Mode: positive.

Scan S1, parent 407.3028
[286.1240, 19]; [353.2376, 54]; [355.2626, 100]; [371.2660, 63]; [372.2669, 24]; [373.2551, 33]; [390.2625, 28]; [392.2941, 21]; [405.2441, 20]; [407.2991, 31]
Not annotated. Eluted at 1152 s.

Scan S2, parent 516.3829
[98.0932, 10]; [105.0678, 1]; [364.2955, 1]; [380.3284, 46] [C27H42N+]; [381.3328, 12]; [382.3448, 10] [C27H44N+]; [383.3570, 1]; [516.3815, 100] [precursor]
Tentative composition C35H50NO2+. Likely class: Steroids and steroid derivatives. (p = 0.86). Eluted at 1166 s.
Chance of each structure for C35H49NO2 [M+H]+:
  CC1CCC2C(C)C3C(CC4C5CC=C6CC(OC(=O)Cc7ccccc7)CCC6(C)C5CCC43C)N2C1 (in silico) 8%
  CC1CCC2C(C)C3CCC4C(CC5C4CC=C4CC(OC(=O)Cc6ccccc6)CCC45C)C3CN2C1 (in silico) 6%
  not listed 86%

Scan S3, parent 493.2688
[97.0715, 3]; [105.0667, 4] [C3H9N2O2+]; [267.1746, 6] [C19H23O+]; [295.1715, 6]; [440.2245, 3] [C29H30NO3+ (2 H2O + NH3 lost)]; [457.2489, 9] [C29H33N2O3+ (2 H2O lost)]; [458.2440, 4]; [475.2580, 24] [C29H35N2O4+ (H2O lost)]; [476.2607, 9]; [493.2693, 100] [precursor]
Tentative composition C29H37N2O5+. (p = 0.51). Eluted at 1171 s.

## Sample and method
Sample origin: Bacillus subtilis
Instrument: micrOTOF-Q II
Study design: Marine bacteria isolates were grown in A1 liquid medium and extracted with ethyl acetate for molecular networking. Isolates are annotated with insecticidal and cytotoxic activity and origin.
Sample metadata: insecticidal activity class: C; medium: A1 liquid medium; material: bacterial culture extract; method: C18 reverse phase, ESI positive, micrOTOF-Q II; extract: ethyl acetate
Data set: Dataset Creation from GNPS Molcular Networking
Tags: Marine, Bacteria
